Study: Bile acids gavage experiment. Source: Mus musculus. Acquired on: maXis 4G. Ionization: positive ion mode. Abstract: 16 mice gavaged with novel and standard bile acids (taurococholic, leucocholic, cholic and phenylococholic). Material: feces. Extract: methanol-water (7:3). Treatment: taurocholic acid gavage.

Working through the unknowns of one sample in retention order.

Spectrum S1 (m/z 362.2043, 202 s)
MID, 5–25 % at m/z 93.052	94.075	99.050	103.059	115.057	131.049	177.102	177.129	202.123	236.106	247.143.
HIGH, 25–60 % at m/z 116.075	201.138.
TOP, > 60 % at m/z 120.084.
Tentative composition C19H28N3O4+. Much of the strong signal is not assigned to this ion.

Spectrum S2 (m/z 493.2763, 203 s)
MID, 5–25 % at m/z 120.084	130.095	136.077	143.122	155.119 [C8H15N2O+]	169.138	226.128	266.084 [C19H10N2+•]	322.138	464.248.
HIGH, 25–60 % at m/z 86.100	214.192 [C11H24N3O+].
TOP, > 60 % at m/z 265.085 [C17H13O3+]	493.279 [C28H37N4O4+ precursor].
Tentatively O=C1C2c3cc(ccc3OC2c2ccc(O)cc2)C2CC(O)=NCCCN1CCCCNCCCN2 or a related isomer (C28H36N4O4, [M+H]+). A better scan would help confirm this. Confidence 0.50.
Structure candidates for C28H36N4O4 [M+H]+, most likely first: O=C1C2c3cc(ccc3OC2c2ccc(O)cc2)C2CC(O)=NCCCN1CCCCNCCCN2 0.28 | O=C1CC2NCCCNCCCCN(CCCN1)C(=O)C=Cc1ccc(O)c(c1)Oc1ccc2cc1 0.10 | O=C1CC2NCCCNCCCCN(CCCN1)C(=O)C1c3c(cccc32)OC1c1ccc(O)cc1 0.09 | O=C1CC2NCCCCNCCCN(CCCN1)C(=O)C1c3cc2ccc3OC1c1ccc(O)cc1 0.05 | something else 0.48

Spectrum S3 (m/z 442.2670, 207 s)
LOW, ≤ 5 % at m/z 112.116	223.142	276.206	442.270 [C25H36N3O4+ precursor].
MID, 5–25 % at m/z 107.053	149.062	205.133 [C12H17N2O+]	207.122	220.133 [C13H18NO2+]	277.189.
TOP, > 60 % at m/z 206.118 [C12H16NO2+].
Likely formula C25H35N3O4 ([M+H]+, ion C25H36N3O4+). Class: Phenols. Confidence 0.86.
Structure candidates for C25H35N3O4 [M+H]+, most likely first: NCCCCN(CCCNC(=O)CCc1ccc(O)cc1)C(=O)CCc1ccc(O)cc1 (in silico) 0.11 | O=C(CCc1ccc(O)cc1)NCCCCNCCCNC(=O)CCc1ccc(O)cc1 (in silico) 0.05 | something else 0.84

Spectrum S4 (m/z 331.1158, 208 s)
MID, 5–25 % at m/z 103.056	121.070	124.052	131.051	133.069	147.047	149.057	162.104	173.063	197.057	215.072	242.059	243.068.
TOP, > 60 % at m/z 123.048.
Likely formula C18H18O6 ([M+H]+, ion C18H19O6+). Much of the strong signal is not assigned to this ion.

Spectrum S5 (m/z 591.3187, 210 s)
MID, 5–25 % at m/z 222.099 [C8H16NO6+]	392.218.
HIGH, 25–60 % at m/z 116.073	173.131	204.085	229.153 [C11H21N2O3+]	251.138 [C13H19N2O3+]	279.132	281.147 [C9H21N4O6+]	309.142 [C10H21N4O7+]	327.153 [C10H23N4O8+]	345.167 [C15H25N2O7+].
TOP, > 60 % at m/z 299.159 [C14H23N2O5+]	317.168.
Likely formula C26H46N4O11 ([M+H]+, ion C26H47N4O11+). Confidence 0.74.

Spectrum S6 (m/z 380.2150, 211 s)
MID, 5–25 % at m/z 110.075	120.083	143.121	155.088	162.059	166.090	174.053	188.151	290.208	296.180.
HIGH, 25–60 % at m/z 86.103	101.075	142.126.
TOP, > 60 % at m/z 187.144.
Likely formula C19H29N3O5 ([M+H]+, ion C19H30N3O5+). Much of the strong signal is not assigned to this ion.

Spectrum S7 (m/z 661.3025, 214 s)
LOW, ≤ 5 % at m/z 244.173.
MID, 5–25 % at m/z 201.126	261.143	263.138	398.202 [C16H32NO10+]	455.220	456.230	497.233 [C27H33N2O7+]	499.251	541.255	617.274	618.281	643.290.
TOP, > 60 % at m/z 661.307 [C30H46N4NaO11+ precursor].
Likely formula C30H46N4O11 ([M+Na]+, ion C30H46N4NaO11+). Another ion of the same compound would help confirm this. Confidence 0.72.

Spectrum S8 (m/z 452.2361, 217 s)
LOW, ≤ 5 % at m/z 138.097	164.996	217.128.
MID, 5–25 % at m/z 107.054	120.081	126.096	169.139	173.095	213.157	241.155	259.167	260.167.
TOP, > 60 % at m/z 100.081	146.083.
Composition C22H34N3O7+; not identified further. A better scan would help confirm this.

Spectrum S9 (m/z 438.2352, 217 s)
MID, 5–25 % at m/z 86.102	110.076	119.050 [C8H7O+]	120.083	148.051	202.059	205.106	206.121	292.196 [C20H24N2+•].
HIGH, 25–60 % at m/z 256.062 [C14H10NO4+].
TOP, > 60 % at m/z 147.046 [C9H7O2+]	201.056 [C12H9O3+]	204.104	323.090.
Tentatively Dicoumaroyl Spermidine, O=C(C=Cc1ccc(O)cc1)NCCCCNCCCNC(=O)C=Cc1ccc(O)cc1 or a related isomer (C25H31N3O4, [M+H]+). Confidence 0.56.
Structure candidates for C25H31N3O4 [M+H]+, most likely first: Dicoumaroyl Spermidine, O=C(C=Cc1ccc(O)cc1)NCCCCNCCCNC(=O)C=Cc1ccc(O)cc1 0.26 | O=C1CC(c2ccc(O)cc2)NCCCN(C(=O)C=Cc2ccc(O)cc2)CCCCN1 0.11 | O=C1CC(c2ccc(O)cc2)NCCCCN(C(=O)C=Cc2ccc(O)cc2)CCCN1 (in silico) 0.03 | something else 0.60

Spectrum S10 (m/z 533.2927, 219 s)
MID, 5–25 % at m/z 86.101	112.078	130.089	187.146	201.125	226.167	243.170 [C12H23N2O3+]	254.158	340.200.
HIGH, 25–60 % at m/z 116.074	120.084	253.154 [C13H21N2O3+]	263.137.
TOP, > 60 % at m/z 225.160 [C12H21N2O2+].
Likely formula C27H40N4O7 ([M+H]+, ion C27H41N4O7+). Confidence 0.89.

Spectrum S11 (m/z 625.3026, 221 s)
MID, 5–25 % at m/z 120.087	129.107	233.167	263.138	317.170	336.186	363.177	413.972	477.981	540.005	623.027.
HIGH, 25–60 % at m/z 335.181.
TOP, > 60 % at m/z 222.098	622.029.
Tentative composition C29H45N4O11+. A better scan would help confirm this.

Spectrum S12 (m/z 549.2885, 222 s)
MID, 5–25 % at m/z 86.103	100.081	120.085	147.086	239.173 [C8H23N4O4+]	241.154 [C12H21N2O3+]	260.168	264.140	288.161.
HIGH, 25–60 % at m/z 116.075	263.138	287.158 [C8H23N4O7+].
TOP, > 60 % at m/z 146.083 [C9H10N2+•]	259.164 [C12H23N2O4+].
Tentative composition C27H41N4O8+. Confidence 0.63.

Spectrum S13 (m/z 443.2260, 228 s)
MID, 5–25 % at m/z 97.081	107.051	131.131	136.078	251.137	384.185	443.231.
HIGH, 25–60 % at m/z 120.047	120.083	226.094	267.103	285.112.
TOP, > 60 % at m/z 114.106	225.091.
Tentative composition C23H31N4O5+. A better scan would help confirm this.

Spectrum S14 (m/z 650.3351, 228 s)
MID, 5–25 % at m/z 116.079	120.085	213.156	229.118 [C10H17N2O4+]	248.131	316.186 [C14H26N3O5+]	342.201	361.211	363.212	370.192 [C12H28N5O8+].
HIGH, 25–60 % at m/z 263.134 [C9H19N4O5+]	360.212	388.205 [C12H30N5O9+].
TOP, > 60 % at m/z 247.130 [C10H19N2O5+].
Likely formula C31H47N5O10 ([M+H]+, ion C31H48N5O10+). Confidence 0.76.

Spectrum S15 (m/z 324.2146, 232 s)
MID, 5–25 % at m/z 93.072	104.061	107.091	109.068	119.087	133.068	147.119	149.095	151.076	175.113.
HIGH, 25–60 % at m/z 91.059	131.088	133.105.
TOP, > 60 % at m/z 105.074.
Tentative composition C18H30NO4+. Much of the strong signal is not assigned to this ion.
